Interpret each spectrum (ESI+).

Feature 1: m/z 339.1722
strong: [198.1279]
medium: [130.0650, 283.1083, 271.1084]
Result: Likely CC(=O)C1=C(O)C(Cc2c[nH]c3cccc(CC=C(C)C)c23)N=C1O (C20H22N2O3, [M+H]+). Class: Indoles and derivatives. Confidence 0.72. Retention 6.9 min.
Peak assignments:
  130.0650: C9H8N+ indolylmethyl (quinolinium)
  198.1279: C14H16N+ from *Cc1c[nH]c2cccc(CC=C(C)C)c12
  271.1084: C15H15N2O3+ from *c1cccc2[nH]cc(CC3N=C(O)C(C(C)=O)=C3O)c12
  283.1083: C16H15N2O3+ from *Cc1cccc2[nH]cc(CC3N=C(O)C(C(C)=O)=C3O)c12
Possible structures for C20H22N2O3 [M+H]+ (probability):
  0.72 CC(=O)C1=C(O)C(Cc2c[nH]c3cccc(CC=C(C)C)c23)N=C1O
  0.28 none of these

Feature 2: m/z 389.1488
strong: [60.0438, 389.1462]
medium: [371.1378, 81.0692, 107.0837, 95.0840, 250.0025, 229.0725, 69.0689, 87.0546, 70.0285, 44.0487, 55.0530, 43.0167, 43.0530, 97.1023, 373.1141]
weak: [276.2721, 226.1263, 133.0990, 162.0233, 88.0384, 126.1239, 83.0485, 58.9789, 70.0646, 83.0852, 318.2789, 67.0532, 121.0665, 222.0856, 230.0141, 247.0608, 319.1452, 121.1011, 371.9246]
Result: C21H22N2NaO4+; most likely C21H22N2O4 as [M+Na]+. No structure assigned. This ion alone may not settle the call. Confidence 0.88. Retention 6.6 min.
Peak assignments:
  43.0167: C2H3O+
  43.0530: C3H7+
  44.0487: C2H6N+
  55.0530: C4H7+
  60.0438: C2H6NO+
  67.0532: C5H7+
  69.0689: C5H9+
  70.0285: C3H4NO+
  70.0646: C4H8N+
  81.0692: C6H9+
  83.0485: C5H7O+
  83.0852: C6H11+
  87.0546: C3H7N2O+
  88.0384: C3H6NO2+
  121.1011: C9H13+
  229.0725: C14H10N2Na+
  319.1452: C20H19N2O2+
  371.1378: C21H20N2NaO3+
  373.1141: C20H18N2NaO4+
  389.1462: precursor

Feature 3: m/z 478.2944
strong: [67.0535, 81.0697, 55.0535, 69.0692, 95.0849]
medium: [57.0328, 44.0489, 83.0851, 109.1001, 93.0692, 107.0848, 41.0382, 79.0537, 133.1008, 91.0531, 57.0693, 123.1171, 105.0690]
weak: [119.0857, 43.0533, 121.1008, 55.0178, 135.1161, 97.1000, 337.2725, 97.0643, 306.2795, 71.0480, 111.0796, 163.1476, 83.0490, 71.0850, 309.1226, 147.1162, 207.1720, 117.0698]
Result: C23H45NO7P+; most likely C23H44NO7P as [M+H]+. No structure assigned. Class: Glycerophospholipids. Confidence 0.89. Retention 6.9 min.
Peak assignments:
  41.0382: C3H5+
  43.0533: C3H7+
  44.0489: C2H6N+
  55.0178: C3H3O+
  55.0535: C4H7+
  57.0328: C3H5O+
  57.0693: C4H9+
  67.0535: C5H7+
  69.0692: C5H9+
  79.0537: C6H7+
  81.0697: C6H9+
  83.0851: C6H11+
  91.0531: C7H7+
  93.0692: C7H9+
  95.0849: C7H11+
  97.0643: C6H9O+
  97.1000: C7H13+
  105.0690: C8H9+
  107.0848: C8H11+
  109.1001: C8H13+
  119.0857: C9H11+
  121.1008: C9H13+
  123.1171: C9H15+
  133.1008: C10H13+
  135.1161: C10H15+
  306.2795: C20H36NO+
  337.2725: C21H37O3+

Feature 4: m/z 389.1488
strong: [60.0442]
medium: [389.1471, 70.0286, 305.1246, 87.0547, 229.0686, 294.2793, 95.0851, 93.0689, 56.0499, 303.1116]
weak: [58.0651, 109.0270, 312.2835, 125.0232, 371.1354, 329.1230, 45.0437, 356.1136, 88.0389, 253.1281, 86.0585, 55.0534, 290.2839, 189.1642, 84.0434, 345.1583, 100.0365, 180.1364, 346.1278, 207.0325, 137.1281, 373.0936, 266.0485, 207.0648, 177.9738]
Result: C21H22N2NaO4+; most likely C21H22N2O4 as [M+Na]+. No structure assigned. This ion alone may not settle the call. Confidence 0.86. Retention 6.6 min.
Peak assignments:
  55.0534: C4H7+
  56.0499: C3H6N+
  58.0651: C3H8N+
  60.0442: C2H6NO+
  70.0286: C3H4NO+
  87.0547: C3H7N2O+
  88.0389: C3H6NO2+
  93.0689: C7H9+
  95.0851: C7H11+
  109.0270: C6H5O2+
  125.0232: C6H5O3+
  305.1246: C17H18N2NaO2+
  329.1230: C19H18N2NaO2+
  371.1354: C21H20N2NaO3+
  389.1471: precursor

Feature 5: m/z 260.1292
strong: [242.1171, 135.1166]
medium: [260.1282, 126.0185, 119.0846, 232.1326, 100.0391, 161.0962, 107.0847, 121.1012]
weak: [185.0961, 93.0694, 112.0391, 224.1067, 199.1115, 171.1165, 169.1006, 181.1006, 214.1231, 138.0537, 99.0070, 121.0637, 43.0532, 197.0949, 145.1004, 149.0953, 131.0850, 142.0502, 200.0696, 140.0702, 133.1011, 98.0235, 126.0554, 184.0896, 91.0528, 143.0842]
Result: Likely ravenic acid, CC=CC=CC=C(C)C=CC(O)=C1C(=O)CN=C1O (C15H17NO3, [M+H]+). Confidence 0.72. Retention 6.8 min.
Peak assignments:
  93.0694: C7H9+
  99.0070: C4H3O3+
  100.0391: C4H6NO2+
  107.0847: C8H11+ from *C(C)=CC=CC=CC
  112.0391: C5H6NO2+
  119.0846: C9H11+
  121.1012: C9H13+
  126.0185: C5H4NO3+ from *C(O)=C1C(=O)CN=C1O
  135.1166: C10H15+ from *C=CC(C)=CC=CC=CC
  138.0537: C7H8NO2+
  161.0962: C11H13O+
  169.1006: C13H13+
  171.1165: C13H15+
  181.1006: C14H13+
  185.0961: C13H13O+
  199.1115: C14H15O+
  214.1231: C14H16NO+
  224.1067: C15H14NO+
  232.1326: C14H18NO2+
  242.1171: C15H16NO2+
  260.1282: precursor
Possible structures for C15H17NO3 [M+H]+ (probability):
  0.72 ravenic acid, CC=CC=CC=C(C)C=CC(O)=C1C(=O)CN=C1O
  0.28 none of these

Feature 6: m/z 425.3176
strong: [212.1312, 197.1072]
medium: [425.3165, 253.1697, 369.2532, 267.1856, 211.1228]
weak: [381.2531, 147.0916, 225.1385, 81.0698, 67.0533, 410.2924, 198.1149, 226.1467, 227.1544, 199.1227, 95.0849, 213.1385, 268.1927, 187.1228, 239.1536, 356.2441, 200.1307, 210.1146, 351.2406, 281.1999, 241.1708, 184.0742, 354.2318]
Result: C27H41N2O2+; most likely C27H40N2O2 as [M+H]+. No structure assigned. Confidence 0.77. Retention 6.8 min.
Peak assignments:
  67.0533: C5H7+
  81.0698: C6H9+
  95.0849: C7H11+
  147.0916: C9H11N2+
  197.1072: C13H13N2+
  199.1227: C13H15N2+
  211.1228: C14H15N2+
  212.1312: C14H16N2+•
  213.1385: C14H17N2+
  225.1385: C15H17N2+
  227.1544: C15H19N2+
  253.1697: C17H21N2+
  267.1856: C18H23N2+
  369.2532: C23H33N2O2+
  381.2531: C24H33N2O2+
  425.3165: precursor

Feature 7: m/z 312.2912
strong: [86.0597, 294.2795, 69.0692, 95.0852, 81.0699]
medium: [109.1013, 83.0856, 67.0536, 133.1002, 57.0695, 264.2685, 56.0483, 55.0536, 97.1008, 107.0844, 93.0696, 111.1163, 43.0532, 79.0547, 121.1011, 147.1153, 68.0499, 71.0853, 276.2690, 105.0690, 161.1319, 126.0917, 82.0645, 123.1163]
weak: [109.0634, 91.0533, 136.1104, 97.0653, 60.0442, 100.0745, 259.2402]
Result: Tentatively the lipid SPB 19:2;O2 (C19H37NO2, [M+H]+). Confidence 0.87. Retention 6.7 min.
Peak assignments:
  43.0532: C3H7+
  55.0536: C4H7+
  56.0483: C3H6N+
  57.0695: C4H9+
  60.0442: C2H6NO+
  67.0536: C5H7+
  68.0499: C4H6N+
  69.0692: C5H9+
  71.0853: C5H11+
  79.0547: C6H7+
  81.0699: C6H9+
  82.0645: C5H8N+
  83.0856: C6H11+
  86.0597: C4H8NO+
  91.0533: C7H7+
  93.0696: C7H9+
  95.0852: C7H11+
  97.0653: C6H9O+
  97.1008: C7H13+
  100.0745: C5H10NO+
  105.0690: C8H9+
  107.0844: C8H11+
  109.1013: C8H13+
  111.1163: C8H15+
  121.1011: C9H13+
  123.1163: C9H15+
  126.0917: C7H12NO+
  133.1002: C10H13+
  161.1319: C12H17+
  259.2402: C19H31+
  264.2685: C18H34N+
  276.2690: C19H34N+
  294.2795: C19H36NO+

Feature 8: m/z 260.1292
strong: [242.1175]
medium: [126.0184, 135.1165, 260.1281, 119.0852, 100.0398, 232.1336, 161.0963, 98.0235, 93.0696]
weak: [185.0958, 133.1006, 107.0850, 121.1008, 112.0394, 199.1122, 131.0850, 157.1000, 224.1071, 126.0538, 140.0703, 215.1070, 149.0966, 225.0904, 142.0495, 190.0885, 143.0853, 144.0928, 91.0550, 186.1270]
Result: Likely ravenic acid, CC=CC=CC=C(C)C=CC(O)=C1C(=O)CN=C1O (C15H17NO3, [M+H]+). Confidence 0.73. Retention 6.8 min.
Peak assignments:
  93.0696: C7H9+
  98.0235: C4H4NO2+
  100.0398: C4H6NO2+
  107.0850: C8H11+ from *C(C)=CC=CC=CC
  112.0394: C5H6NO2+
  119.0852: C9H11+
  121.1008: C9H13+
  126.0184: C5H4NO3+ from *C(O)=C1C(=O)CN=C1O
  131.0850: C10H11+
  133.1006: C10H13+ from *C=CC(C)=CC=CC=CC
  135.1165: C10H15+ from *C=CC(C)=CC=CC=CC
  157.1000: C12H13+
  161.0963: C11H13O+
  185.0958: C13H13O+
  199.1122: C14H15O+
  224.1071: C15H14NO+
  232.1336: C14H18NO2+
  242.1175: C15H16NO2+
  260.1281: precursor
Possible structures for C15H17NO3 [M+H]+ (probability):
  0.73 ravenic acid, CC=CC=CC=C(C)C=CC(O)=C1C(=O)CN=C1O
  0.27 none of these

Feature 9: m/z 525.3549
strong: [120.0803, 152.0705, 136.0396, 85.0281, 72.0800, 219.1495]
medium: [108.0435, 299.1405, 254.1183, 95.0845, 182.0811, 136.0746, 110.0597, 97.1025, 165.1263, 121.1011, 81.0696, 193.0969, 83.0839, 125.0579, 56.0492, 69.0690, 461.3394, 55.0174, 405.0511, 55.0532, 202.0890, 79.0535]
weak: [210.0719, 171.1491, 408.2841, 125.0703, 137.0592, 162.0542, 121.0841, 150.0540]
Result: Fragments with one fitting formula: 121.1011 C9H13+, 120.0803 C8H10N+, 85.0281 C4H5O2+, 81.0696 C6H9+, 79.0535 C6H7+, 72.0800 C4H10N+, 69.0690 C5H9+, 56.0492 C3H6N+, 55.0532 C4H7+, 55.0174 C3H3O+. Possible markers: 120.0803 (phenylalanine immonium). Retention 6.6 min.

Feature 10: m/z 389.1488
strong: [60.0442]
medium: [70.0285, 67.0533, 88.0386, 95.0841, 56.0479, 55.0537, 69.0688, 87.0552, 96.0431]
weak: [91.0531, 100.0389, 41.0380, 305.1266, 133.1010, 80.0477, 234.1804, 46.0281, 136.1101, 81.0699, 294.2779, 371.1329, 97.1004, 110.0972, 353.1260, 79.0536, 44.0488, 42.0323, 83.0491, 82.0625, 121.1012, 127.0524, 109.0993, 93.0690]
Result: C21H22N2NaO4+; most likely C21H22N2O4 as [M+Na]+. No structure assigned. This ion alone may not settle the call. Confidence 0.88. Retention 6.5 min.
Peak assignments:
  41.0380: C3H5+
  46.0281: CH4NO+
  55.0537: C4H7+
  60.0442: C2H6NO+
  67.0533: C5H7+
  69.0688: C5H9+
  70.0285: C3H4NO+
  79.0536: C6H7+
  80.0477: C3H7NNa+
  81.0699: C6H9+
  87.0552: C3H7N2O+
  88.0386: C3H6NO2+
  91.0531: C7H7+
  96.0431: C5H6NO+
  97.1004: C7H13+
  100.0389: C4H6NO2+
  110.0972: C7H12N+
  133.1010: C10H13+
  136.1101: C7H15NNa+

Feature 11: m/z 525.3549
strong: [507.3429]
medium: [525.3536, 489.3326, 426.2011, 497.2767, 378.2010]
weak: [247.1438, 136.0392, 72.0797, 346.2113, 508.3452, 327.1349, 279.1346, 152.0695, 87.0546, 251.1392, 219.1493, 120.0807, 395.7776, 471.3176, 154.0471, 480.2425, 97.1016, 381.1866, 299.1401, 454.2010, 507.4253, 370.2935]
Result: Neutral losses: H2O to 507.3429. Tentative formulas, best first: C28H49N2O7+ (77% of fragment height). Top candidate: [M+H]+ of C28H48N2O7. Under C28H49N2O7+: fragments: 507.3429 C28H47N2O6+, 489.3326 C28H45N2O5+, 279.1346 C14H19N2O4+, 251.1392 C13H19N2O3+, 247.1438 C14H19N2O2+, 219.1493 C13H19N2O+, 152.0695 C8H10NO2+, 136.0392 C7H6NO2+, 87.0546 C3H7N2O+, 72.0797 C4H10N+. Retention 6.6 min.

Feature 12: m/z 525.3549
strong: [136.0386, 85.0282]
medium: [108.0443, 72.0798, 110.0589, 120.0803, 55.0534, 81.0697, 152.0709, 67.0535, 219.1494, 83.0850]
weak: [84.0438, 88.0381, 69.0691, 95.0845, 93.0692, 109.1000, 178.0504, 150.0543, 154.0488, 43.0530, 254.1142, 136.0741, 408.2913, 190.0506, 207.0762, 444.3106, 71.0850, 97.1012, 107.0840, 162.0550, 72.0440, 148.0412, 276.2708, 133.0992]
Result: Fragments with one fitting formula: 152.0709 C8H10NO2+, 120.0803 C8H10N+, 93.0692 C7H9+, 88.0381 C3H6NO2+, 85.0282 C4H5O2+, 84.0438 C4H6NO+, 83.0850 C6H11+, 81.0697 C6H9+, 72.0798 C4H10N+, 69.0691 C5H9+, 67.0535 C5H7+, 55.0534 C4H7+, 43.0530 C3H7+. Possible markers: 120.0803 (phenylalanine immonium). Retention 6.5 min.

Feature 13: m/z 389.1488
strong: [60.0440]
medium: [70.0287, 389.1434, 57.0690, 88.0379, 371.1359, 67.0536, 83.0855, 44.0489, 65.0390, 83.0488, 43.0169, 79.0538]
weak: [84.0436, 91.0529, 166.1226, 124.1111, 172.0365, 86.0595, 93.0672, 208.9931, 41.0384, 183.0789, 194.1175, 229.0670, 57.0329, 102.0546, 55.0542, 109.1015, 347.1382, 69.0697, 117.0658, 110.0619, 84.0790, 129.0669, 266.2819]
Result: Tentative composition C21H22N2NaO4+. This ion alone may not settle the call. Confidence 0.75. Retention 6.7 min.
Peak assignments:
  41.0384: C3H5+
  43.0169: C2H3O+
  44.0489: C2H6N+
  55.0542: C4H7+
  57.0329: C3H5O+
  57.0690: C4H9+
  60.0440: C2H6NO+
  65.0390: C5H5+
  67.0536: C5H7+
  70.0287: C3H4NO+
  79.0538: C6H7+
  83.0488: C5H7O+
  83.0855: C6H11+
  84.0436: C4H6NO+
  86.0595: C4H8NO+
  102.0546: C4H8NO2+
  124.1111: C8H14N+
  166.1226: C10H16NO+
  172.0365: C8H7NNaO2+
  194.1175: C11H16NO2+
  371.1359: C21H20N2NaO3+
  389.1434: precursor

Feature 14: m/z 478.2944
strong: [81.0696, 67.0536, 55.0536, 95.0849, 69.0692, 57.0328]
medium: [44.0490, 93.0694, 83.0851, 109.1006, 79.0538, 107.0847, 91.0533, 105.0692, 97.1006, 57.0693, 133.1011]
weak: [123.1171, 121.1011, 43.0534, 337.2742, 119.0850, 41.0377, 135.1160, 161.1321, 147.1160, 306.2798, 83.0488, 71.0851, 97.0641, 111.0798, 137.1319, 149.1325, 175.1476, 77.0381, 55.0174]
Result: C23H45NO7P+; most likely C23H44NO7P as [M+H]+. No structure assigned. Class: Glycerophospholipids. Confidence 0.89. Retention 6.8 min.
Peak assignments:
  41.0377: C3H5+
  43.0534: C3H7+
  44.0490: C2H6N+
  55.0536: C4H7+
  57.0328: C3H5O+
  57.0693: C4H9+
  67.0536: C5H7+
  69.0692: C5H9+
  79.0538: C6H7+
  81.0696: C6H9+
  83.0488: C5H7O+
  83.0851: C6H11+
  91.0533: C7H7+
  93.0694: C7H9+
  95.0849: C7H11+
  97.1006: C7H13+
  105.0692: C8H9+
  107.0847: C8H11+
  109.1006: C8H13+
  119.0850: C9H11+
  121.1011: C9H13+
  123.1171: C9H15+
  133.1011: C10H13+
  135.1160: C10H15+
  147.1160: C11H15+
  161.1321: C12H17+
  306.2798: C20H36NO+
  337.2742: C21H37O3+

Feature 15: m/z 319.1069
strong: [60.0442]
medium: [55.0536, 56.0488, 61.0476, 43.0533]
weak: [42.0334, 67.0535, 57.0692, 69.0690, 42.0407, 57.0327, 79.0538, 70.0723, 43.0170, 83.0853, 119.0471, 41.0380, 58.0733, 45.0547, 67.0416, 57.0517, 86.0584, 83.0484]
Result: Fragments with one fitting formula: 69.0690 C5H9+, 67.0535 C5H7+, 60.0442 C2H6NO+, 57.0692 C4H9+, 56.0488 C3H6N+, 55.0536 C4H7+, 43.0533 C3H7+, 42.0334 C2H4N+. Retention 6.5 min.

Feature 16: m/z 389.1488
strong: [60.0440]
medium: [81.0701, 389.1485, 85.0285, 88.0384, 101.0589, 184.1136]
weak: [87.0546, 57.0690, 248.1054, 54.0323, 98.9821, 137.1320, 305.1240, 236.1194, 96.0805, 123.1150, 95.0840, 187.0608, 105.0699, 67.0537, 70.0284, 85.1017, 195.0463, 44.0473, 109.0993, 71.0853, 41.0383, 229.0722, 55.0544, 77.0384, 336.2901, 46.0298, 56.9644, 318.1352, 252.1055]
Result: C21H22N2NaO4+; most likely C21H22N2O4 as [M+Na]+. No structure assigned. This ion alone may not settle the call. Confidence 0.90. Retention 6.8 min.
Peak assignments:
  54.0323: CH5NNa+
  57.0690: C4H9+
  60.0440: C2H6NO+
  67.0537: C5H7+
  70.0284: C3H4NO+
  71.0853: C5H11+
  81.0701: C6H9+
  85.0285: C4H5O2+
  85.1017: C6H13+
  87.0546: C3H7N2O+
  88.0384: C3H6NO2+
  96.0805: C6H10N+
  101.0589: C5H9O2+
  105.0699: C8H9+
  137.1320: C10H17+
  305.1240: C17H18N2NaO2+
  389.1485: precursor

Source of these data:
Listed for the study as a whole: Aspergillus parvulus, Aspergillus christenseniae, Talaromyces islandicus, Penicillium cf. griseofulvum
MS platform: 6545 Q-TOF LC/MS
Title: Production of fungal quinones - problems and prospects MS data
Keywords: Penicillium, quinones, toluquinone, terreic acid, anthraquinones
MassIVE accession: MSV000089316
